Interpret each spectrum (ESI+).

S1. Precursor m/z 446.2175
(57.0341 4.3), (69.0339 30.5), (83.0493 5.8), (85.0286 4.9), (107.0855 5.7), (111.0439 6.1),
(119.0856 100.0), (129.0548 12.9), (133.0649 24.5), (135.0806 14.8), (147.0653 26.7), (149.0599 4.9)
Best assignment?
Tentative composition C24H32NO7+. This ion alone may not settle the call. (p = 0.86). RT 607 s.
Peak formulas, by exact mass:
- 57.0341 C3H5O+
- 69.0339 C4H5O+
- 83.0493 C5H7O+
- 85.0286 C4H5O2+
- 107.0855 C8H11+
- 111.0439 C6H7O2+
- 119.0856 C9H11+
- 129.0548 C6H9O3+
- 133.0649 C9H9O+
- 135.0806 C9H11O+
- 147.0653 C6H11O4+
- 149.0599 C9H9O2+

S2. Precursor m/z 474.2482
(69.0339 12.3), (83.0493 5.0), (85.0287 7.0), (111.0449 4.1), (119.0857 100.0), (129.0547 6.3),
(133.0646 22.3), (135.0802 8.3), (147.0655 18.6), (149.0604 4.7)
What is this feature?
Formula candidates: C26H36NO7+ (86% of fragment height). Assuming C26H36NO7+: assigned ions: 149.0604 C9H9O2+, 147.0655 C6H11O4+, 135.0802 C9H11O+, 133.0646 C9H9O+, 129.0547 C6H9O3+, 119.0857 C9H11+, 111.0449 C6H7O2+, 85.0287 C4H5O2+, 83.0493 C5H7O+, 69.0339 C4H5O+. RT 607 s.

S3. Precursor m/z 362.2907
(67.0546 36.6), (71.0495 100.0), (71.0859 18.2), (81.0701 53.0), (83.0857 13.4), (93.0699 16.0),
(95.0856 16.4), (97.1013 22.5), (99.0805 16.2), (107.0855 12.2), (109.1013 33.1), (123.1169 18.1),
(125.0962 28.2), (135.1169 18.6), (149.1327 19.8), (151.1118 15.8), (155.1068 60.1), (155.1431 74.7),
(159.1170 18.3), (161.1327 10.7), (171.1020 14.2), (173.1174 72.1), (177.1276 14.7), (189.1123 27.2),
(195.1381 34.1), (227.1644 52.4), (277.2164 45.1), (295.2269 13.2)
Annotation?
Tentatively the lipid FA 19:1;O3 (C19H36O5, [M+NH4]+). (p = 0.64). RT 611 s.
Peak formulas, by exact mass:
- 67.0546 C5H7+
- 71.0495 C4H7O+
- 71.0859 C5H11+
- 81.0701 C6H9+
- 83.0857 C6H11+
- 93.0699 C7H9+
- 95.0856 C7H11+
- 97.1013 C7H13+
- 99.0805 C6H11O+
- 107.0855 C8H11+
- 109.1013 C8H13+
- 123.1169 C9H15+
- 125.0962 C8H13O+
- 135.1169 C10H15+
- 149.1327 C11H17+
- 151.1118 C10H15O+
- 155.1068 C9H15O2+
- 155.1431 C10H19O+
- 159.1170 C12H15+
- 161.1327 C12H17+
- 171.1020 C9H15O3+
- 173.1174 C9H17O3+
- 177.1276 C12H17O+
- 189.1123 C9H17O4+
- 195.1381 C12H19O2+
- 277.2164 C18H29O2+
- 295.2269 C18H31O3+

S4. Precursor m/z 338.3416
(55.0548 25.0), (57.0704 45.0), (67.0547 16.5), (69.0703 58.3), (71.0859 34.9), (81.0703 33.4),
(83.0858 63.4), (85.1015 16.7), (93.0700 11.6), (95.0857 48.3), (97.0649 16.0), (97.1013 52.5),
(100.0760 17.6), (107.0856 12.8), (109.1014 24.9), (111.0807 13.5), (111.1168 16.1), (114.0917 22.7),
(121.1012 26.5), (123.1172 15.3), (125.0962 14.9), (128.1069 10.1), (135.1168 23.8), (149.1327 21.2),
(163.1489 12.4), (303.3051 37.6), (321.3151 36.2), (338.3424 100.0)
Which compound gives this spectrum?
Ion C22H44NO+, likely [M+H]+ of C22H43NO; structure open. Likely class: Fatty Acyls. (p = 0.93). RT 611 s.
Peak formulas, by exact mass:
- 55.0548 C4H7+
- 57.0704 C4H9+
- 67.0547 C5H7+
- 69.0703 C5H9+
- 71.0859 C5H11+
- 81.0703 C6H9+
- 83.0858 C6H11+
- 85.1015 C6H13+
- 93.0700 C7H9+
- 95.0857 C7H11+
- 97.0649 C6H9O+
- 97.1013 C7H13+
- 100.0760 C5H10NO+
- 107.0856 C8H11+
- 109.1014 C8H13+
- 111.0807 C7H11O+
- 111.1168 C8H15+
- 114.0917 C6H12NO+
- 121.1012 C9H13+
- 123.1172 C9H15+
- 125.0962 C8H13O+
- 128.1069 C7H14NO+
- 135.1168 C10H15+
- 149.1327 C11H17+
- 163.1489 C12H19+
- 303.3051 C22H39+
- 321.3151 C22H41O+
- 338.3424 precursor

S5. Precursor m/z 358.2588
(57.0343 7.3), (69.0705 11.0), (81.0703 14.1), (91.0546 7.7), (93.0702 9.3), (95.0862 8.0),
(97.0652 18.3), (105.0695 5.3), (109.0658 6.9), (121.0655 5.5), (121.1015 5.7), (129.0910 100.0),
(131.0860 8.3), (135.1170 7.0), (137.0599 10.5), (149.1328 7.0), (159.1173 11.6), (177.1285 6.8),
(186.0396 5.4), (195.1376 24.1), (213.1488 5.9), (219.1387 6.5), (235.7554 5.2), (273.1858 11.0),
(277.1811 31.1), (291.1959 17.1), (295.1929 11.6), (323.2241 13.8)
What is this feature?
Ion C19H36NO5+, likely [M+NH4]+ of C19H32O5; structure open. (p = 0.86). RT 614 s.
Peak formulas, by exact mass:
- 57.0343 C3H5O+
- 69.0705 C5H9+
- 81.0703 C6H9+
- 91.0546 C7H7+
- 93.0702 C7H9+
- 95.0862 C7H11+
- 97.0652 C6H9O+
- 105.0695 C8H9+
- 109.0658 C7H9O+
- 121.0655 C8H9O+
- 121.1015 C9H13+
- 129.0910 C7H13O2+
- 131.0860 C10H11+
- 135.1170 C10H15+
- 137.0599 C8H9O2+
- 149.1328 C11H17+
- 159.1173 C12H15+
- 177.1285 C12H17O+
- 195.1376 C12H19O2+
- 213.1488 C12H21O3+
- 273.1858 C18H25O2+
- 277.1811 C17H25O3+
- 291.1959 C18H27O3+

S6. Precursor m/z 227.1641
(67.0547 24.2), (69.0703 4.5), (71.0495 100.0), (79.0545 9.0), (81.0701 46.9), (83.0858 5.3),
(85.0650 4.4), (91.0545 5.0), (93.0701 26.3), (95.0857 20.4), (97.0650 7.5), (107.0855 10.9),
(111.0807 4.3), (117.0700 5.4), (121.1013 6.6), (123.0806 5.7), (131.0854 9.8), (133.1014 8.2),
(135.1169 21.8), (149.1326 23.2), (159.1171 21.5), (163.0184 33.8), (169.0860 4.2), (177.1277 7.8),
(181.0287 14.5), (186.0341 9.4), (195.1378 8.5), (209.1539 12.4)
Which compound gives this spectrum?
Tentatively the lipid FA 12:2;O methyl ester (C13H22O3, [M+H]+). (p = 0.58). RT 615 s.
Peak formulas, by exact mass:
- 67.0547 C5H7+
- 69.0703 C5H9+
- 71.0495 C4H7O+
- 79.0545 C6H7+
- 81.0701 C6H9+
- 83.0858 C6H11+
- 85.0650 C5H9O+
- 91.0545 C7H7+
- 93.0701 C7H9+
- 95.0857 C7H11+
- 97.0650 C6H9O+
- 107.0855 C8H11+
- 111.0807 C7H11O+
- 117.0700 C9H9+
- 121.1013 C9H13+
- 123.0806 C8H11O+
- 131.0854 C10H11+
- 133.1014 C10H13+
- 135.1169 C10H15+
- 149.1326 C11H17+
- 159.1171 C12H15+
- 169.0860 C9H13O3+
- 177.1277 C12H17O+
- 195.1378 C12H19O2+
- 209.1539 C13H21O2+

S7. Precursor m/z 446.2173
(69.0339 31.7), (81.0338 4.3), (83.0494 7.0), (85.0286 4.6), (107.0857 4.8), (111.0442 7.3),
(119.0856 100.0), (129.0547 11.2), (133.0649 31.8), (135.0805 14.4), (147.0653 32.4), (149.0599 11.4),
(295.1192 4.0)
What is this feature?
Tentative composition C24H32NO7+. This ion alone may not settle the call. (p = 0.87). RT 618 s.
Peak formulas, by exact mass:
- 69.0339 C4H5O+
- 81.0338 C5H5O+
- 83.0494 C5H7O+
- 85.0286 C4H5O2+
- 107.0857 C8H11+
- 111.0442 C6H7O2+
- 119.0856 C9H11+
- 129.0547 C6H9O3+
- 133.0649 C9H9O+
- 135.0805 C9H11O+
- 147.0653 C6H11O4+
- 149.0599 C9H9O2+

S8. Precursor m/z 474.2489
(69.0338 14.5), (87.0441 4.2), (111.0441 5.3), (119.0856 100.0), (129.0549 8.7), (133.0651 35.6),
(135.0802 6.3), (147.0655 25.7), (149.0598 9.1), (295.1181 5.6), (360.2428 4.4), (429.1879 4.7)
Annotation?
Formula candidates: C26H36NO7+ (88% of fragment height). Assuming C26H36NO7+: main product ions: 295.1181 C15H19O6+, 149.0598 C9H9O2+, 147.0655 C6H11O4+, 135.0802 C9H11O+, 133.0651 C9H9O+, 129.0549 C6H9O3+, 119.0856 C9H11+, 111.0441 C6H7O2+, 87.0441 C4H7O2+, 69.0338 C4H5O+. RT 619 s.

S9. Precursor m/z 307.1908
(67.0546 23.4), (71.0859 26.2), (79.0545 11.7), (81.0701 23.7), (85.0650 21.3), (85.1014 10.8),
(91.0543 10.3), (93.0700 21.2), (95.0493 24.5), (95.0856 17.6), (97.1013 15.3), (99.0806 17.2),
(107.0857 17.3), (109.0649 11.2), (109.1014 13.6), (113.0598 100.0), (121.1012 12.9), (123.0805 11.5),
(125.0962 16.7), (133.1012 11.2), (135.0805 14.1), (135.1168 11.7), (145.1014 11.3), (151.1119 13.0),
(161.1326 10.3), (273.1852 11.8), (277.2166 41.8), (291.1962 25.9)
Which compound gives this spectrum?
Tentatively the lipid FA 18:5;O2 (C18H26O4, [M+H]+). (p = 0.56). RT 620 s.
Peak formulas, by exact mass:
- 67.0546 C5H7+
- 71.0859 C5H11+
- 79.0545 C6H7+
- 81.0701 C6H9+
- 85.0650 C5H9O+
- 85.1014 C6H13+
- 91.0543 C7H7+
- 93.0700 C7H9+
- 95.0493 C6H7O+
- 95.0856 C7H11+
- 97.1013 C7H13+
- 99.0806 C6H11O+
- 107.0857 C8H11+
- 109.0649 C7H9O+
- 109.1014 C8H13+
- 113.0598 C6H9O2+
- 121.1012 C9H13+
- 123.0805 C8H11O+
- 125.0962 C8H13O+
- 133.1012 C10H13+
- 135.0805 C9H11O+
- 135.1168 C10H15+
- 145.1014 C11H13+
- 151.1119 C10H15O+
- 161.1326 C12H17+

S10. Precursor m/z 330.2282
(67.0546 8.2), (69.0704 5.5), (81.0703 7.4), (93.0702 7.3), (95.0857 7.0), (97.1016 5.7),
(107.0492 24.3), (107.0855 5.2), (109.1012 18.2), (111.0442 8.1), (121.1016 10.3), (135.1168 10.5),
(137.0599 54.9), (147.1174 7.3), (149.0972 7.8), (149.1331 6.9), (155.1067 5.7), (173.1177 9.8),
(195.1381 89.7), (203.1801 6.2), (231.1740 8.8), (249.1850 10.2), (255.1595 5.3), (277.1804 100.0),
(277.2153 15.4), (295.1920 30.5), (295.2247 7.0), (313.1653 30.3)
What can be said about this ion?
Tentative composition C17H32NO5+. (p = 0.73). RT 620 s.
Peak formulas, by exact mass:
- 67.0546 C5H7+
- 69.0704 C5H9+
- 81.0703 C6H9+
- 93.0702 C7H9+
- 95.0857 C7H11+
- 97.1016 C7H13+
- 107.0492 C7H7O+
- 107.0855 C8H11+
- 109.1012 C8H13+
- 111.0442 C6H7O2+
- 121.1016 C9H13+
- 135.1168 C10H15+
- 137.0599 C8H9O2+
- 147.1174 C11H15+
- 149.0972 C10H13O+
- 149.1331 C11H17+
- 155.1067 C9H15O2+
- 173.1177 C9H17O3+
- 195.1381 C12H19O2+
- 203.1801 C15H23+
- 231.1740 C16H23O+
- 249.1850 C16H25O2+
- 255.1595 C14H23O4+
- 277.1804 C17H25O3+

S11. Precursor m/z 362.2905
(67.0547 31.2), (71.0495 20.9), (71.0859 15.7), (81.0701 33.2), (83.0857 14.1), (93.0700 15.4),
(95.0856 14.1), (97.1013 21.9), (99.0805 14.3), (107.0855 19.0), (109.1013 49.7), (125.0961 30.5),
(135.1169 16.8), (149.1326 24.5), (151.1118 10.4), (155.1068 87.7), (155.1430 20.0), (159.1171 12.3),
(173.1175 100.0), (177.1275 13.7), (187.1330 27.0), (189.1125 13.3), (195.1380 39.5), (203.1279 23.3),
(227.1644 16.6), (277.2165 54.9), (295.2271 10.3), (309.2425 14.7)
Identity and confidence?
Ion C19H40NO5+, likely [M+NH4]+ of C19H36O5; structure open. Likely class: Fatty Acyls. (p = 0.97). RT 622 s.
Peak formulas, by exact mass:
- 67.0547 C5H7+
- 71.0495 C4H7O+
- 71.0859 C5H11+
- 81.0701 C6H9+
- 83.0857 C6H11+
- 93.0700 C7H9+
- 95.0856 C7H11+
- 97.1013 C7H13+
- 99.0805 C6H11O+
- 107.0855 C8H11+
- 109.1013 C8H13+
- 125.0961 C8H13O+
- 135.1169 C10H15+
- 149.1326 C11H17+
- 151.1118 C10H15O+
- 155.1068 C9H15O2+
- 155.1430 C10H19O+
- 159.1171 C12H15+
- 173.1175 C9H17O3+
- 177.1275 C12H17O+
- 187.1330 C10H19O3+
- 189.1125 C9H17O4+
- 195.1380 C12H19O2+
- 203.1279 C10H19O4+
- 277.2165 C18H29O2+
- 295.2271 C18H31O3+
- 309.2425 C19H33O3+

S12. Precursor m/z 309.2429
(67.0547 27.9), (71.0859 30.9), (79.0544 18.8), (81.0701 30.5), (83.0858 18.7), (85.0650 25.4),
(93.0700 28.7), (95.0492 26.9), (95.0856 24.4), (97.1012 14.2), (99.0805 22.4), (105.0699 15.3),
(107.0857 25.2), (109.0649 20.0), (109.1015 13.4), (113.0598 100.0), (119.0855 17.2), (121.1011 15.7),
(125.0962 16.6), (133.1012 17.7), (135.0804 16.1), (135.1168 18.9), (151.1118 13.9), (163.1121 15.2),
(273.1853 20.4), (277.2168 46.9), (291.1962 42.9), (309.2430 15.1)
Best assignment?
Ion formula C19H33O3+; adduct and structure open. Likely class: Fatty Acyls. This scan alone may not settle the call. (p = 0.96). RT 623 s.
Peak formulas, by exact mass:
- 67.0547 C5H7+
- 71.0859 C5H11+
- 79.0544 C6H7+
- 81.0701 C6H9+
- 83.0858 C6H11+
- 85.0650 C5H9O+
- 93.0700 C7H9+
- 95.0492 C6H7O+
- 95.0856 C7H11+
- 97.1012 C7H13+
- 99.0805 C6H11O+
- 105.0699 C8H9+
- 107.0857 C8H11+
- 109.0649 C7H9O+
- 109.1015 C8H13+
- 113.0598 C6H9O2+
- 119.0855 C9H11+
- 121.1011 C9H13+
- 125.0962 C8H13O+
- 133.1012 C10H13+
- 135.0804 C9H11O+
- 135.1168 C10H15+
- 151.1118 C10H15O+
- 163.1121 C11H15O+
- 277.2168 C18H29O2+
- 309.2430 precursor

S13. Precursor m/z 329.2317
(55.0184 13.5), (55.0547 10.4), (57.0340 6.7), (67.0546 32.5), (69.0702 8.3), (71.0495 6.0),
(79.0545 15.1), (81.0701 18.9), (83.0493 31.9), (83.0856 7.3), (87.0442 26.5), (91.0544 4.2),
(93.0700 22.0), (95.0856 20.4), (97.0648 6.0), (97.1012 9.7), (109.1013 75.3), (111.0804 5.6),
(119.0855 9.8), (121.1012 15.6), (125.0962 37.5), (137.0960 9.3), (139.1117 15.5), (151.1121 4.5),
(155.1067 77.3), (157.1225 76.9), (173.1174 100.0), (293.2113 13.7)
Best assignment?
Ion C18H33O5+, likely [M+H]+ of C18H32O5; structure open. (p = 0.82). RT 629 s.
Peak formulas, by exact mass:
- 55.0184 C3H3O+
- 55.0547 C4H7+
- 57.0340 C3H5O+
- 67.0546 C5H7+
- 69.0702 C5H9+
- 71.0495 C4H7O+
- 79.0545 C6H7+
- 81.0701 C6H9+
- 83.0493 C5H7O+
- 83.0856 C6H11+
- 87.0442 C4H7O2+
- 91.0544 C7H7+
- 93.0700 C7H9+
- 95.0856 C7H11+
- 97.0648 C6H9O+
- 97.1012 C7H13+
- 109.1013 C8H13+
- 111.0804 C7H11O+
- 119.0855 C9H11+
- 121.1012 C9H13+
- 125.0962 C8H13O+
- 137.0960 C9H13O+
- 139.1117 C9H15O+
- 151.1121 C10H15O+
- 155.1067 C9H15O2+
- 157.1225 C9H17O2+
- 173.1174 C9H17O3+
- 293.2113 C18H29O3+

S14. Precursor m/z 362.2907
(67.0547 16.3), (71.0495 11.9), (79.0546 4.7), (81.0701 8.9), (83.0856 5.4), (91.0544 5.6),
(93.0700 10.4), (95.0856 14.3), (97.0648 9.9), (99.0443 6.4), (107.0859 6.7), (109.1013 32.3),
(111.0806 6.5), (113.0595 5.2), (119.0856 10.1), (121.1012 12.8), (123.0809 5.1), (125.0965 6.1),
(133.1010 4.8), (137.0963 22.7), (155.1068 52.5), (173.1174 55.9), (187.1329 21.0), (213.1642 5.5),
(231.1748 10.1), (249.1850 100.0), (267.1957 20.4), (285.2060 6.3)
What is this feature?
Tentative composition C19H40NO5+. (p = 0.77). RT 636 s.
Peak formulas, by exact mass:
- 67.0547 C5H7+
- 71.0495 C4H7O+
- 79.0546 C6H7+
- 81.0701 C6H9+
- 83.0856 C6H11+
- 91.0544 C7H7+
- 93.0700 C7H9+
- 95.0856 C7H11+
- 97.0648 C6H9O+
- 99.0443 C5H7O2+
- 107.0859 C8H11+
- 109.1013 C8H13+
- 111.0806 C7H11O+
- 113.0595 C6H9O2+
- 119.0856 C9H11+
- 121.1012 C9H13+
- 123.0809 C8H11O+
- 125.0965 C8H13O+
- 133.1010 C10H13+
- 137.0963 C9H13O+
- 155.1068 C9H15O2+
- 173.1174 C9H17O3+
- 187.1329 C10H19O3+
- 231.1748 C16H23O+
- 249.1850 C16H25O2+
- 267.1957 C16H27O3+
- 285.2060 C16H29O4+

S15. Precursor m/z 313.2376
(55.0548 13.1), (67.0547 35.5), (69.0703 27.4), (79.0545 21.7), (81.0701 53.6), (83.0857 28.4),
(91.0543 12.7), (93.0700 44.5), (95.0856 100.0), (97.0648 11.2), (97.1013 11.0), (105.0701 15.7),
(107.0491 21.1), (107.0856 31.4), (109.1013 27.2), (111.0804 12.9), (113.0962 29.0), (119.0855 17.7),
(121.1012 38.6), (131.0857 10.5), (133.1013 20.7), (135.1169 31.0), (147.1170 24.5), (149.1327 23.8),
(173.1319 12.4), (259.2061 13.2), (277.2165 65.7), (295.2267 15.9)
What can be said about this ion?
Tentatively the lipid FA 18:1;O3 (C18H34O5, [M+H-H2O]+). (p = 0.51). RT 640 s.
Peak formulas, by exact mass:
- 55.0548 C4H7+
- 67.0547 C5H7+
- 69.0703 C5H9+
- 79.0545 C6H7+
- 81.0701 C6H9+
- 83.0857 C6H11+
- 91.0543 C7H7+
- 93.0700 C7H9+
- 95.0856 C7H11+
- 97.0648 C6H9O+
- 97.1013 C7H13+
- 105.0701 C8H9+
- 107.0491 C7H7O+
- 107.0856 C8H11+
- 109.1013 C8H13+
- 111.0804 C7H11O+
- 113.0962 C7H13O+
- 119.0855 C9H11+
- 121.1012 C9H13+
- 131.0857 C10H11+
- 133.1013 C10H13+
- 135.1169 C10H15+
- 147.1170 C11H15+
- 149.1327 C11H17+
- 259.2061 C18H27O+
- 277.2165 C18H29O2+
- 295.2267 C18H31O3+

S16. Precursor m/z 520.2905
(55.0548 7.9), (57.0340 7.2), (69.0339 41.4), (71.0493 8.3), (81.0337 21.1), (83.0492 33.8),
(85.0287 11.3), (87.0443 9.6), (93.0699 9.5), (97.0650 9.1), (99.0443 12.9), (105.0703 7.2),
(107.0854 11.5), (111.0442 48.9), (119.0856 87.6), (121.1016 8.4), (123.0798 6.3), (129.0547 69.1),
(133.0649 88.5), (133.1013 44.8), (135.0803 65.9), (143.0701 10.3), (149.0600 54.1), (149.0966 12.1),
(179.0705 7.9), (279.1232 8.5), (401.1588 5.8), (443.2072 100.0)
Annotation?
Ion C28H42NO8+, likely [M+NH4]+ of C28H38O8; structure open. (p = 0.76). RT 644 s.
Peak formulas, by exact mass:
- 55.0548 C4H7+
- 57.0340 C3H5O+
- 69.0339 C4H5O+
- 71.0493 C4H7O+
- 81.0337 C5H5O+
- 83.0492 C5H7O+
- 85.0287 C4H5O2+
- 87.0443 C4H7O2+
- 93.0699 C7H9+
- 97.0650 C6H9O+
- 99.0443 C5H7O2+
- 105.0703 C8H9+
- 107.0854 C8H11+
- 111.0442 C6H7O2+
- 119.0856 C9H11+
- 121.1016 C9H13+
- 123.0798 C8H11O+
- 129.0547 C6H9O3+
- 133.0649 C9H9O+
- 133.1013 C10H13+
- 135.0803 C9H11O+
- 143.0701 C7H11O3+
- 149.0600 C9H9O2+
- 149.0966 C10H13O+
- 179.0705 C10H11O3+
- 279.1232 C15H19O5+
- 443.2072 C25H31O7+

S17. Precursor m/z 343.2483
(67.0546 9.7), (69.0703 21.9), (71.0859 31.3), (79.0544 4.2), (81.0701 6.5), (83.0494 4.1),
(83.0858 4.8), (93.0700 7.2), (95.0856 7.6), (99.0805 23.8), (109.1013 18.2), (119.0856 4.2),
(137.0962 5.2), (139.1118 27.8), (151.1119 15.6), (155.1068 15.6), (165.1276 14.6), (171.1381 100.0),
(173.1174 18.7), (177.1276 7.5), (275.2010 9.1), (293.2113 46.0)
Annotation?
Tentatively the lipid FA 18:2;O3 methyl ester (C19H34O5, [M+H]+). (p = 0.59). RT 645 s.
Peak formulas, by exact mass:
- 67.0546 C5H7+
- 69.0703 C5H9+
- 71.0859 C5H11+
- 79.0544 C6H7+
- 81.0701 C6H9+
- 83.0494 C5H7O+
- 83.0858 C6H11+
- 93.0700 C7H9+
- 95.0856 C7H11+
- 99.0805 C6H11O+
- 109.1013 C8H13+
- 119.0856 C9H11+
- 137.0962 C9H13O+
- 139.1118 C9H15O+
- 151.1119 C10H15O+
- 155.1068 C9H15O2+
- 165.1276 C11H17O+
- 171.1381 C10H19O2+
- 173.1174 C9H17O3+
- 177.1276 C12H17O+
- 275.2010 C18H27O2+
- 293.2113 C18H29O3+

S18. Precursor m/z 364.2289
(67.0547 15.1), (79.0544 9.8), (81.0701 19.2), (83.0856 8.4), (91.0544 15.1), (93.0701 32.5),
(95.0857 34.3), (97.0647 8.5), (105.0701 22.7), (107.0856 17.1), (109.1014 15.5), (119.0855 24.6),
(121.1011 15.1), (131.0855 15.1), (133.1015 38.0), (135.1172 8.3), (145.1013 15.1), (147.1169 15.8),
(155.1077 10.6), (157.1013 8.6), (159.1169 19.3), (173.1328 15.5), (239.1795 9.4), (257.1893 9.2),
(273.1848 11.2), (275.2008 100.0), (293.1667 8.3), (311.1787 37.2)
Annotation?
Small ions: 173.1328 C13H17+, 159.1169 C12H15+, 157.1013 C12H13+, 147.1169 C11H15+, 145.1013 C11H13+, 135.1172 C10H15+, 133.1015 C10H13+, 131.0855 C10H11+, 121.1011 C9H13+, 119.0855 C9H11+, 109.1014 C8H13+, 107.0856 C8H11+, 105.0701 C8H9+, 97.0647 C6H9O+, 95.0857 C7H11+, 93.0701 C7H9+, 91.0544 C7H7+, 83.0856 C6H11+, 81.0701 C6H9+, 79.0544 C6H7+, 67.0547 C5H7+. Often a marker: 91.0544 (benzyl or tropylium); isomers are possible. RT 650 s.

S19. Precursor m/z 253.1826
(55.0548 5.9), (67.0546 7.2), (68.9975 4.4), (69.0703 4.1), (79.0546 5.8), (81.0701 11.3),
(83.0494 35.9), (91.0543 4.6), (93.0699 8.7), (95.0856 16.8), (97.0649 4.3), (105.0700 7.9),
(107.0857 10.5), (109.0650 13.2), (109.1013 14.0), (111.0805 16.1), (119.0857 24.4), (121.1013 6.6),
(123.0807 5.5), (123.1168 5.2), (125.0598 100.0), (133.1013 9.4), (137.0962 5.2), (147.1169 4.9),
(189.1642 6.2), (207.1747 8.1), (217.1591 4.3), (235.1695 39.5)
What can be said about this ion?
No confident match or formula. RT 651 s.

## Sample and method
Organism or sample type: Bacteroides thetaiotaomicron
Acquired on: Q Exactive
Time: 0 h
Method: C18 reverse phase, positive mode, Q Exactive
Strain: VPI-5482
Treatment: Pickles extract
Extract: C18 SPE, methanol-water (1:1)
Medium: PSB
Dataset: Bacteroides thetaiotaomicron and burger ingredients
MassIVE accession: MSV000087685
